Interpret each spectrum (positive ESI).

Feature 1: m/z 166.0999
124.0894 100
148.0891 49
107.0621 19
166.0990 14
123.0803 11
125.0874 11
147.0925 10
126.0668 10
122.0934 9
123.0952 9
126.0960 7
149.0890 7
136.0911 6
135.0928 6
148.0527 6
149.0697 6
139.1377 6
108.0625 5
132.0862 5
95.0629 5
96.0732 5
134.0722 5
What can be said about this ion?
Mass differences fit C2H2O to 124.0894. No formula scored well. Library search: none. Retention 12.2 min.

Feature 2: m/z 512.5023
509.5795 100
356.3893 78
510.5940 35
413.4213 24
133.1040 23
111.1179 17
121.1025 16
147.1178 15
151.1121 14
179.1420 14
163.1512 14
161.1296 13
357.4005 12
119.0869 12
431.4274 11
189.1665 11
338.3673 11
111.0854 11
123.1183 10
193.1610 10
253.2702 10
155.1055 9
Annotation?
The ion is C32H66NO3+. This scan alone may not settle the call. Much of the strong signal is not assigned to this ion. Retention 9.4 min.

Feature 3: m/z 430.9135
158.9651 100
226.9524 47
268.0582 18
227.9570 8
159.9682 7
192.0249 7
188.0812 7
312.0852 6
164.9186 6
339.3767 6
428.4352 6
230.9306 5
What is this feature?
Likely salt cluster ion: C6O6F9Na4+. Estimated probability 0.95. Retention 12.2 min.

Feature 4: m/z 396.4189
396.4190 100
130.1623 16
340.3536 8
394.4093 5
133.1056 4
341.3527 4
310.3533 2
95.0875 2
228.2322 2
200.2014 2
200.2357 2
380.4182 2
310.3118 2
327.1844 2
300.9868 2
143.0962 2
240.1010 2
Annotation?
Fragment formulas: 310.3118 C20H40NO+, 228.2322 C14H30NO+, 200.2014 C12H26NO+. Tentative composition C26H54NO+. Retention 9.8 min.

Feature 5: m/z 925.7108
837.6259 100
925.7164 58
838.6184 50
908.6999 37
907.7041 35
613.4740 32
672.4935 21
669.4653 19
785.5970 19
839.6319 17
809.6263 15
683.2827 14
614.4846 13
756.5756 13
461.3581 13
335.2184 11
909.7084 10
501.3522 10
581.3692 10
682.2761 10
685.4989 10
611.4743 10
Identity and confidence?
Mass differences fit H2O to 907.7041. Assigned ions: 907.7041 C55H96NaO8+, 837.6259 C50H86NaO8+, 809.6263 C49H86NaO7+, 613.4740 C35H65O8+. Tentative composition C55H98NaO9+. Estimated probability 0.61. Retention 11.0 min.

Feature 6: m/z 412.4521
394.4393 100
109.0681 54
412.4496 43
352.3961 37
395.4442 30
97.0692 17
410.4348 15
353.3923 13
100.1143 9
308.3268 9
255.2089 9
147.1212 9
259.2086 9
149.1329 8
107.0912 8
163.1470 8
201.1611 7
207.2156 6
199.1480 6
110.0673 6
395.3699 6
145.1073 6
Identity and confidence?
Tentative composition C27H58NO+. Retention 9.8 min.

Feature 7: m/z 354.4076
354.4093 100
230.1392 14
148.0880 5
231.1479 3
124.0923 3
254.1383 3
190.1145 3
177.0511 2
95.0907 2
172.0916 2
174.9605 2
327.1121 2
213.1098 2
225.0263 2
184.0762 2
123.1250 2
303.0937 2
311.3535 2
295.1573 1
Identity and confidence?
Tentative composition C24H52N+. This scan alone may not settle the call. Retention 12.3 min.

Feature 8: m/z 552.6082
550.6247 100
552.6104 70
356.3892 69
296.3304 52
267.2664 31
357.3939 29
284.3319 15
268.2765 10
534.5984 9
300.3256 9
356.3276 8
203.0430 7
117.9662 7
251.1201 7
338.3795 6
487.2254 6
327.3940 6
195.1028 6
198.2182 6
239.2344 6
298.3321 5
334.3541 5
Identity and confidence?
Fragment formulas: 534.5984 C37H76N+, 356.3892 C23H50NO+, 338.3795 C23H48N+, 284.3319 C19H42N+. Tentative composition C37H78NO+. Retention 11.0 min.

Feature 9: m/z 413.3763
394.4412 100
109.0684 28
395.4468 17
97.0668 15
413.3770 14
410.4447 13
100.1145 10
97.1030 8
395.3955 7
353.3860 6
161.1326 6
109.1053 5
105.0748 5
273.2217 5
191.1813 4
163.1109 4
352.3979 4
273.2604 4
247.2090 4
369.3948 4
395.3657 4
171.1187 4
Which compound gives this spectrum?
Fragment formulas: 273.2604 C20H33+, 273.2217 C19H29O+, 191.1813 C14H23+, 161.1326 C12H17+. Tentative composition C29H49O+. Much of the strong signal is not assigned to this ion. Retention 9.9 min.

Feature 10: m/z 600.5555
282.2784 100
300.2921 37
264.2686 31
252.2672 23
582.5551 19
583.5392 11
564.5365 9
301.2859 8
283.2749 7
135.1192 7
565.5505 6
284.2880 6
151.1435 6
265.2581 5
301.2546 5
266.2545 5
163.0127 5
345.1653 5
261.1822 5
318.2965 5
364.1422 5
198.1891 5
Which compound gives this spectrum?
Tentative composition C36H74NO5+. This scan alone may not settle the call. Retention 9.8 min.

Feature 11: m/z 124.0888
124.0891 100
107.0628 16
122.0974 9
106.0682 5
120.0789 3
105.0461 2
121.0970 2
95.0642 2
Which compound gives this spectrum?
Mass differences fit NH3 to 107.0628. No formula scored well. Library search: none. Retention 12.2 min.

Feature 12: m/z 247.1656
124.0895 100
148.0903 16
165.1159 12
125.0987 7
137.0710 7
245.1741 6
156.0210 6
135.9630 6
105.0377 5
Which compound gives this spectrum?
Tentative composition C12H19N6+. This scan alone may not settle the call. Much of the strong signal is not assigned to this ion. Retention 10.6 min.

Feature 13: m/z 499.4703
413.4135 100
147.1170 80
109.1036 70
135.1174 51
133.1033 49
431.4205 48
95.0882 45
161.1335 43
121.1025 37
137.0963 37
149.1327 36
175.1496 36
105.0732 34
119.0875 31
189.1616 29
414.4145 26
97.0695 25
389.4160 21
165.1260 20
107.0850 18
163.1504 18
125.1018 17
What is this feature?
Peaks explained: 413.4135 C30H53+, 161.1335 C12H17+, 147.1170 C11H15+, 135.1174 C10H15+. The ion is C31H63O4+. Retention 9.3 min.

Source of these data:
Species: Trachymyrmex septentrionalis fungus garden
MS platform: maXis
Time: day 2
Extract: dichloromethane:methanol 2:1
Treatment: PBS control
Material: fungus garden
Project: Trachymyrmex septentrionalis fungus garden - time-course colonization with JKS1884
